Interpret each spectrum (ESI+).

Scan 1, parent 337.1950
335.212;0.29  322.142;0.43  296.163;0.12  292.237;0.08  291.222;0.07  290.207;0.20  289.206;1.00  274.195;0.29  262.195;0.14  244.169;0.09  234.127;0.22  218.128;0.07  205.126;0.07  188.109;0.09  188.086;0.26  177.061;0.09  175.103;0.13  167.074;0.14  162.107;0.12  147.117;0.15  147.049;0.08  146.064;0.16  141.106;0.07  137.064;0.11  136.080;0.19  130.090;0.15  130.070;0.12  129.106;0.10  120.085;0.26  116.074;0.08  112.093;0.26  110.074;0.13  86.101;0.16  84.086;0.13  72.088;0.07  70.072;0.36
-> Probably not a sample metabolite as such: calcium adduct ion, CaC17H31NO3+. Confidence 0.54. RT = 3.1 min

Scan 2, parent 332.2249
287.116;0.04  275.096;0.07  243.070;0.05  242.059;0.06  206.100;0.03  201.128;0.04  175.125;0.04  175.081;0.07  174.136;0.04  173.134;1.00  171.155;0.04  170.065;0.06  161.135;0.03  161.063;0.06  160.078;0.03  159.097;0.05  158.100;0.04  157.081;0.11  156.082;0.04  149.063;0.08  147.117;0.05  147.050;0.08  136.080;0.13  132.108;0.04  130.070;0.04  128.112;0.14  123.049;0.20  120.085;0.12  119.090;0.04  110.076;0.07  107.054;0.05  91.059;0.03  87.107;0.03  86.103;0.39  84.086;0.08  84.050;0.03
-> Ion formula probably C20H30NO3+. This spectrum alone may not be enough to confirm it. Some main peaks are unassigned, so the spectrum may be mixed. RT = 3.4 min

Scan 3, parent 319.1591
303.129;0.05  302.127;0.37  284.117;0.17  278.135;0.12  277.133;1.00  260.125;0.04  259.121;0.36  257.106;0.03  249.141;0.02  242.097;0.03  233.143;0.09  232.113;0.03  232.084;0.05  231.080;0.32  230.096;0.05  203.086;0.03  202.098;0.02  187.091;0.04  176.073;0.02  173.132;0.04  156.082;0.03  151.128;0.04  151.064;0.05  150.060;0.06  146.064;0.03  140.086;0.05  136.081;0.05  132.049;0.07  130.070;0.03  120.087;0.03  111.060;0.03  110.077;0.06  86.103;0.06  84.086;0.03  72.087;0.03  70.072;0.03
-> Likely metal adduct ion. Confidence 0.55. RT = 2.9 min

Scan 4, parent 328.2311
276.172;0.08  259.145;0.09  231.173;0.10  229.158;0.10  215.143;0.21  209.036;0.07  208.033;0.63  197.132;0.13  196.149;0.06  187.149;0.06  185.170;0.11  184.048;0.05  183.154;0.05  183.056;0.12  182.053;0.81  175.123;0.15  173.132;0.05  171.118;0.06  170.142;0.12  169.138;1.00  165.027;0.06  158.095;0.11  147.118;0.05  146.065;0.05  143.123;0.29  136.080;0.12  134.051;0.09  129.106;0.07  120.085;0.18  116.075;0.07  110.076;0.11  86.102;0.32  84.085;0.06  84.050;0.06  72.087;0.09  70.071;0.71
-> Ion formula probably C14H34NO7+. This spectrum alone may not be enough to confirm it. Some main peaks are unassigned, so the spectrum may be mixed. RT = 3.2 min

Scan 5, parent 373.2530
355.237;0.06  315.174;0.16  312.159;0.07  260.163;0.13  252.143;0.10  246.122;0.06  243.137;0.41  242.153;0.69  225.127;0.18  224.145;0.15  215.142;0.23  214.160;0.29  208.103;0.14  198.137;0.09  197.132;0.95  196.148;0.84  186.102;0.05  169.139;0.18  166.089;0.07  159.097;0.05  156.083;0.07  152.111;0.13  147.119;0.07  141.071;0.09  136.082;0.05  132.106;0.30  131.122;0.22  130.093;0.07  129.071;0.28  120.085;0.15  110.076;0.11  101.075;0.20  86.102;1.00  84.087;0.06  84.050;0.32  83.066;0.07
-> Fragments with one fitting formula: 147.119 C11H15+, 141.071 C11H9+, 129.071 C10H9+. Formula: undetermined. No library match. RT = 3.4 min

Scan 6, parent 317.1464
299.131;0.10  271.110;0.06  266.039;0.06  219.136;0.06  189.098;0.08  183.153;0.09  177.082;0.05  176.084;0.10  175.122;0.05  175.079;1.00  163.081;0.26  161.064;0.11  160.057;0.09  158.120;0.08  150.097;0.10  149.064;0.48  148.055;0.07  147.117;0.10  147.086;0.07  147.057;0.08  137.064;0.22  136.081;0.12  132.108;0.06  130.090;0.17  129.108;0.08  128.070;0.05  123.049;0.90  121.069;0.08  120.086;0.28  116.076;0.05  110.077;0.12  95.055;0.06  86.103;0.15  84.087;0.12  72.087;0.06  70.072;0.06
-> Ion formula probably C15H22N2NaO4+. Another ion of the same compound would help confirm this. Some main peaks are unassigned, so the spectrum may be mixed. RT = 3.2 min

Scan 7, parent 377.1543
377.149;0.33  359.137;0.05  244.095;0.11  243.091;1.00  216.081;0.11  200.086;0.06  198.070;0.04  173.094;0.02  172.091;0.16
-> Tentative formulas, best first: C19H25N2O4S+ 0.51. The first would be C19H24N2O4S as [M+H]+. If C19H25N2O4S+: assigned ions: 243.091 C17H11N2+, 216.081 C16H10N+. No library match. RT = 3.2 min

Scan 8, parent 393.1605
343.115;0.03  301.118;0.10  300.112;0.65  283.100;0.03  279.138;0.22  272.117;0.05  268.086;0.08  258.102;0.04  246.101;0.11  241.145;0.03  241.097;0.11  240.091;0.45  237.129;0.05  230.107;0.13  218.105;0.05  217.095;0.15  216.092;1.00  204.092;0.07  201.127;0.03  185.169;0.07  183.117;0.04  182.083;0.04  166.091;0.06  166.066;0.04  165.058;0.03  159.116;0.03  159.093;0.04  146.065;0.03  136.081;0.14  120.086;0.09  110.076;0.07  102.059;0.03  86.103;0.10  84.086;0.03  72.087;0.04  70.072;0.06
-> Tentative formulas, best first: C18H25N4O4S+ 0.12. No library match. RT = 3.2 min

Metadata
Organism or sample type: Mus musculus
Instrument: impact
Treatment: uninfected control
Extract: 50% methanol
Latitude and longitude as deposited: 32.84 N, 117.26 W
Material: feces
Method: LC-MS C18 positive ESI, maXis Impact
Time: day 21 post-infection
Health: healthy
Infection phase: post
